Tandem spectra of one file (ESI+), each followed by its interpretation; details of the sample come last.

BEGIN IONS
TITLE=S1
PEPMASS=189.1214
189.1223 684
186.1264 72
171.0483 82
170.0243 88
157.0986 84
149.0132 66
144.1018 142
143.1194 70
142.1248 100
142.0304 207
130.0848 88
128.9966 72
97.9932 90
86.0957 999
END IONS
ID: Likely formula C8H16N2O3 ([M+H]+, ion C8H17N2O3+). Class: Carboxylic acids and derivatives. Confidence 0.82. tR 47 s.
Assigned peaks: 86.0957 = C5H12N+ | 130.0848 = C6H12NO2+ loss of C2H5NO | 144.1018 = C7H14NO2+ loss of CH3NO | 189.1223 = C8H17N2O3+ (precursor)

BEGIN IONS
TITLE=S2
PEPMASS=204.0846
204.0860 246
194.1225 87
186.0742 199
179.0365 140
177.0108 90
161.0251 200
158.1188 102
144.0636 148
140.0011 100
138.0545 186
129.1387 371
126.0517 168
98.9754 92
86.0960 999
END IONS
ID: Ion formula C8H14NO5+; adduct and structure open. This scan alone may not settle the call. Confidence 0.97. tR 45 s.
Assigned peaks: 86.0960 = C5H12N+ | 138.0545 = C7H8NO2+ loss of CH6O3 | 144.0636 = C6H10NO3+ loss of C2H4O2 | 186.0742 = C8H12NO4+ loss of H2O | 204.0860 = C8H14NO5+ (precursor)

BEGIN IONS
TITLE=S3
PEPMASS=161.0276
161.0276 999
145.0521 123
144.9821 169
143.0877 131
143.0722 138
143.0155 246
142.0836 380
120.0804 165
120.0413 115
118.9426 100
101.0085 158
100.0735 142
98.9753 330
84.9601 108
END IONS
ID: Precursor loses H2O to 143.0155. tR 54 s.

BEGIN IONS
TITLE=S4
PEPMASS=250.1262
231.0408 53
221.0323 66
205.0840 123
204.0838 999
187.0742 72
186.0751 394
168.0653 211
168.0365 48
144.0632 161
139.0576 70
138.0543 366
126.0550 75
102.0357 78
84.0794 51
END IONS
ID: [M+H]+ of C10H19NO6; best candidate, uncertain: CCOC1OC(CO)C(O)C(O)C1NC(C)=O. Class: Organooxygen compounds. Confidence 0.58. tR 49 s.
Assigned peaks: 84.0794 = C5H10N+ | 126.0550 = C6H8NO2+ | 138.0543 = C7H8NO2+ | 144.0632 = C6H10NO3+ | 168.0653 = C8H10NO3+ loss of C2H10O3 | 186.0751 = C8H12NO4+ loss of C2H8O2 | 204.0838 = C8H14NO5+ loss of C2H6O
Ranked candidates for C10H19NO6 [M+H]+: CCOC1OC(CO)C(O)C(O)C1NC(C)=O, p=0.58 | something else, p=0.42

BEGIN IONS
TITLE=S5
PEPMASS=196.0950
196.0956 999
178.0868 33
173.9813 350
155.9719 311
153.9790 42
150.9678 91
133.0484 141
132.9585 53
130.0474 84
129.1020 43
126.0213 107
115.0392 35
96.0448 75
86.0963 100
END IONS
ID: Ion formula C10H14NO3+; adduct and structure open. This scan alone may not settle the call. tR 47 s.

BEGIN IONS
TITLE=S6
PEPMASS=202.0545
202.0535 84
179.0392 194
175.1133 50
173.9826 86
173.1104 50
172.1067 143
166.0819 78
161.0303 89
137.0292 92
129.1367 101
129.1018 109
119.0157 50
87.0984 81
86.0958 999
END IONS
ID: No confident match or formula. tR 52 s.

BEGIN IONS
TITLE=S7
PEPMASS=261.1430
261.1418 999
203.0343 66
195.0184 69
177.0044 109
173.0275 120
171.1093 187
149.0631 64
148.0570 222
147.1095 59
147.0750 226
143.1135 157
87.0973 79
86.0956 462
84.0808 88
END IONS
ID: Tentative composition C11H21N2O5+. tR 44 s.

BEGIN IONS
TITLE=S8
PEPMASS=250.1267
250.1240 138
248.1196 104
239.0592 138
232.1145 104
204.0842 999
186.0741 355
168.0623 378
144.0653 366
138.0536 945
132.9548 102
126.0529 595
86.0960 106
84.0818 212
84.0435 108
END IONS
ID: [M+H]+ of C10H19NO6; best candidate, uncertain: CCOC1OC(CO)C(O)C(O)C1NC(C)=O. Class: Organooxygen compounds. Confidence 0.56. tR 47 s.
Assigned peaks: 84.0435 = C4H6NO+ | 84.0818 = C5H10N+ | 86.0960 = C5H12N+ | 126.0529 = C6H8NO2+ | 138.0536 = C7H8NO2+ | 144.0653 = C6H10NO3+ | 168.0623 = C8H10NO3+ loss of C2H10O3 | 186.0741 = C8H12NO4+ loss of C2H8O2 | 204.0842 = C8H14NO5+ loss of C2H6O | 232.1145 = C10H18NO5+ loss of H2O | 250.1240 = C10H20NO6+ (precursor)
Ranked candidates for C10H19NO6 [M+H]+: CCOC1OC(CO)C(O)C(O)C1NC(C)=O, p=0.56 | something else, p=0.44

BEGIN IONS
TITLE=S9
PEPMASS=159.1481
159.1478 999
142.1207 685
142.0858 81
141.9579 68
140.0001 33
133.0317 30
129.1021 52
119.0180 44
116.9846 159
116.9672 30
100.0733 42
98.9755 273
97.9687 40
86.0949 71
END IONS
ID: Likely formula C8H18N2O ([M+H]+, ion C8H19N2O+). Confidence 0.82. tR 45 s.
Assigned peaks: 86.0949 = C5H12N+ loss of C3H7NO | 100.0733 = C5H10NO+ loss of C3H9N | 129.1021 = C6H13N2O+ loss of C2H6 | 142.1207 = C8H16NO+ loss of NH3 | 159.1478 = C8H19N2O+ (precursor)

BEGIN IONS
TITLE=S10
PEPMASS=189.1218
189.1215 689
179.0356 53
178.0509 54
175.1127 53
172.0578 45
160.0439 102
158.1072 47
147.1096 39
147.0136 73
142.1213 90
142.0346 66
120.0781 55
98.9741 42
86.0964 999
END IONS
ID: Likely formula C8H16N2O3 ([M+H]+, ion C8H17N2O3+). Class: Carboxylic acids and derivatives. Confidence 0.83. tR 50 s.
Assigned peaks: 86.0964 = C5H12N+ | 189.1215 = C8H17N2O3+ (precursor)

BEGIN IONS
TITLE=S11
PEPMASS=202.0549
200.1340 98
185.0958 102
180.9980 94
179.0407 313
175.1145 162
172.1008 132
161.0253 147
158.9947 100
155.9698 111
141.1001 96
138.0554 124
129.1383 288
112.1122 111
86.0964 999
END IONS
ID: Unassigned. tR 49 s.

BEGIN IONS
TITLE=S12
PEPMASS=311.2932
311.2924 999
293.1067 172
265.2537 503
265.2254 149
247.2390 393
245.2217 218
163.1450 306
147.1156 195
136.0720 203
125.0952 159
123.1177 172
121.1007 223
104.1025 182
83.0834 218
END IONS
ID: Tentative composition C20H39O2+. tR 49 s.

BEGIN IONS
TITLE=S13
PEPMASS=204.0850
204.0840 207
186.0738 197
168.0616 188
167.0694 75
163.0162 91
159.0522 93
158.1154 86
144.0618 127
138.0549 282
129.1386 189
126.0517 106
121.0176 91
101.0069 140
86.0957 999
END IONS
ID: Ion formula C8H14NO5+; adduct and structure open. This scan alone may not settle the call. Confidence 0.97. tR 46 s.
Assigned peaks: 86.0957 = C5H12N+ | 138.0549 = C7H8NO2+ loss of CH6O3 | 186.0738 = C8H12NO4+ loss of H2O | 204.0840 = C8H14NO5+ (precursor)

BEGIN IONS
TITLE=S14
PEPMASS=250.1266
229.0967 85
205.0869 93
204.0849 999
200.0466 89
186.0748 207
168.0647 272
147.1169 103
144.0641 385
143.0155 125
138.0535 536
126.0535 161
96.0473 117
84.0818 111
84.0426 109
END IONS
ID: [M+H]+ of C10H19NO6; best candidate, uncertain: CCOC1OC(CO)C(O)C(O)C1NC(C)=O. Class: Organooxygen compounds. Confidence 0.56. tR 48 s.
Assigned peaks: 84.0426 = C4H6NO+ | 84.0818 = C5H10N+ | 126.0535 = C6H8NO2+ | 138.0535 = C7H8NO2+ | 144.0641 = C6H10NO3+ | 168.0647 = C8H10NO3+ loss of C2H10O3 | 186.0748 = C8H12NO4+ loss of C2H8O2 | 204.0849 = C8H14NO5+ loss of C2H6O
Ranked candidates for C10H19NO6 [M+H]+: CCOC1OC(CO)C(O)C(O)C1NC(C)=O, p=0.56 | something else, p=0.44

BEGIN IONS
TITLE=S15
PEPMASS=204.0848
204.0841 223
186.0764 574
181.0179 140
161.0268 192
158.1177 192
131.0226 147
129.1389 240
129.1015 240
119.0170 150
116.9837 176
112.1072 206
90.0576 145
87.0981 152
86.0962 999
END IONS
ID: Ion formula C8H14NO5+; adduct and structure open. This scan alone may not settle the call. tR 44 s.

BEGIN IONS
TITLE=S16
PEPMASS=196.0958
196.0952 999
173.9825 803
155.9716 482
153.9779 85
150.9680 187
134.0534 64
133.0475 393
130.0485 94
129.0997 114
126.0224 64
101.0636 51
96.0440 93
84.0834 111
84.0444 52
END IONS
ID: Tentative composition C10H14NO3+. This scan alone may not settle the call. Some main peaks are unassigned, so the spectrum may be mixed. tR 44 s.

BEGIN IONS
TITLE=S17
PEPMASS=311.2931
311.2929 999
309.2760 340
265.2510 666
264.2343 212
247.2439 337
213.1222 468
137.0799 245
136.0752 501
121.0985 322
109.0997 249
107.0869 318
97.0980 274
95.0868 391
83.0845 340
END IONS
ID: Likely the lipid FA 18:1 ethyl ester (C20H38O2, [M+H]+). tR 48 s.

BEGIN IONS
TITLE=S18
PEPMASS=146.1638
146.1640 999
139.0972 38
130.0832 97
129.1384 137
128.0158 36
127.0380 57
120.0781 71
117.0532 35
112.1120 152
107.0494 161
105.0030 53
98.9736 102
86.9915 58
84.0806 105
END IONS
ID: Tentative composition C7H20N3+. This scan alone may not settle the call. tR 54 s.

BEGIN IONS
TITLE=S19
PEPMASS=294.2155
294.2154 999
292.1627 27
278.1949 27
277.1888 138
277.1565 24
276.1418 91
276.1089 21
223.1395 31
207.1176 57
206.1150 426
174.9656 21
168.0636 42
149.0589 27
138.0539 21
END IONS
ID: Likely formula C16H27N3O2 ([M+H]+, ion C16H28N3O2+). This scan alone may not settle the call. Confidence 0.87. tR 54 s.
Assigned peaks: 138.0539 = C7H8NO2+ | 149.0589 = C9H9O2+ | 206.1150 = C12H16NO2+ loss of C4H12N2 | 277.1888 = C16H25N2O2+ loss of NH3 | 294.2154 = C16H28N3O2+ (precursor)

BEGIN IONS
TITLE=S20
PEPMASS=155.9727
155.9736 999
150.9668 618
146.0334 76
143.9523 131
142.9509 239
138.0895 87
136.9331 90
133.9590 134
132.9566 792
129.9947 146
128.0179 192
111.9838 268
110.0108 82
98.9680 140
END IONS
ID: Reads as inorganic or metal-containing ion. Confidence 0.80. tR 56 s.

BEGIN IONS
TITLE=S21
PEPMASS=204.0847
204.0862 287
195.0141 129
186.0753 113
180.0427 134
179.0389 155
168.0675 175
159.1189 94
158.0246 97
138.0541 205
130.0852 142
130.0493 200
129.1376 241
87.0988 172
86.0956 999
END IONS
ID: Tentative composition C8H14NO5+. Confidence 0.59. tR 55 s.
Assigned peaks: 86.0956 = C5H12N+ | 130.0493 = C5H8NO3+ loss of C3H6O2 | 130.0852 = C6H12NO2+ loss of C2H2O3 | 138.0541 = C7H8NO2+ loss of CH6O3 | 186.0753 = C8H12NO4+ loss of H2O | 204.0862 = C8H14NO5+ (precursor)

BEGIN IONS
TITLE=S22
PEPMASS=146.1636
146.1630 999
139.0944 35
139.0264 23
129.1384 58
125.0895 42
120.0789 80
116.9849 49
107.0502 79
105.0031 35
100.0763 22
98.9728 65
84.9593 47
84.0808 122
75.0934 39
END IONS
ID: Tentative composition C7H20N3+. This scan alone may not settle the call. tR 55 s.

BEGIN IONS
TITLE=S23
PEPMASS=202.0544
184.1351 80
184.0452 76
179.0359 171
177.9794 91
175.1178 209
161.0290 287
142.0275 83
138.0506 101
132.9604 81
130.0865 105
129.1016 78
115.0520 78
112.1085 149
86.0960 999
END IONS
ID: Small ions: 130.0865 C6H12NO2+. tR 53 s.

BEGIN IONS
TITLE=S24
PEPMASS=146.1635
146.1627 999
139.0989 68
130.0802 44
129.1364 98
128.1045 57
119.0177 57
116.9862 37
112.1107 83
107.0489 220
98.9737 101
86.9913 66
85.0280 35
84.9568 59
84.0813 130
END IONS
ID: Tentative composition C7H20N3+. This scan alone may not settle the call. tR 53 s.

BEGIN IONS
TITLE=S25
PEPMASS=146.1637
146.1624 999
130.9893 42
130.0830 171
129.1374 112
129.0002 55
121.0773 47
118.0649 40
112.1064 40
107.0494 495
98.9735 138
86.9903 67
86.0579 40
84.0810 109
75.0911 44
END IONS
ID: Tentative composition C7H20N3+. This scan alone may not settle the call. tR 56 s.

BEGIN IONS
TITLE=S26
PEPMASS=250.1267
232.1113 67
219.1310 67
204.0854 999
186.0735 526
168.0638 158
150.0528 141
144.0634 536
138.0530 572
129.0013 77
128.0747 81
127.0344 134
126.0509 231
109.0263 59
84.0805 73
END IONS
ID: [M+H]+ of C10H19NO6; best candidate, uncertain: CCOC1OC(CO)C(O)C(O)C1NC(C)=O. Confidence 0.57. tR 43 s.
Assigned peaks: 84.0805 = C5H10N+ | 109.0263 = C6H5O2+ | 138.0530 = C7H8NO2+ | 144.0634 = C6H10NO3+ | 150.0528 = C8H8NO2+ | 168.0638 = C8H10NO3+ loss of C2H10O3 | 186.0735 = C8H12NO4+ loss of C2H8O2 | 204.0854 = C8H14NO5+ loss of C2H6O
Ranked candidates for C10H19NO6 [M+H]+: CCOC1OC(CO)C(O)C(O)C1NC(C)=O, p=0.57 | something else, p=0.43

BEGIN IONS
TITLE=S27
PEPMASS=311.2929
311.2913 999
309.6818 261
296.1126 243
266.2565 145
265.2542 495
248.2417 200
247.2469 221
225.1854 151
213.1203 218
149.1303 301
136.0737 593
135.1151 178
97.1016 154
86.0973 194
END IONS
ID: Small ions: 97.1016 C7H13+, 86.0973 C5H12N+. tR 47 s.

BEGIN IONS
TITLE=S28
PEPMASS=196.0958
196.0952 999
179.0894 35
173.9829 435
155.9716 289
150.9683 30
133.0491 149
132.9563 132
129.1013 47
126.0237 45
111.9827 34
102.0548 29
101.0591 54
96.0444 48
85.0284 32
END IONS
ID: Ion formula C10H14NO3+; adduct and structure open. This scan alone may not settle the call. Some main peaks are unassigned, so the spectrum may be mixed. tR 48 s.

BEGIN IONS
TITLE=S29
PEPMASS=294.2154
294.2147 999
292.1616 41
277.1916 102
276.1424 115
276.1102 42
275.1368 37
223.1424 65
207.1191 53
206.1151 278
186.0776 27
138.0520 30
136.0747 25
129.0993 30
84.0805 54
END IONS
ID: Likely formula C16H27N3O2 ([M+H]+, ion C16H28N3O2+). This scan alone may not settle the call. Confidence 0.87. tR 52 s.
Assigned peaks: 84.0805 = C5H10N+ | 136.0747 = C8H10NO+ | 206.1151 = C12H16NO2+ loss of C4H12N2 | 223.1424 = C12H19N2O2+ loss of C4H9N | 277.1916 = C16H25N2O2+ loss of NH3 | 294.2147 = C16H28N3O2+ (precursor)

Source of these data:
Organism: Mus musculus
Instrument: maXis
Preparation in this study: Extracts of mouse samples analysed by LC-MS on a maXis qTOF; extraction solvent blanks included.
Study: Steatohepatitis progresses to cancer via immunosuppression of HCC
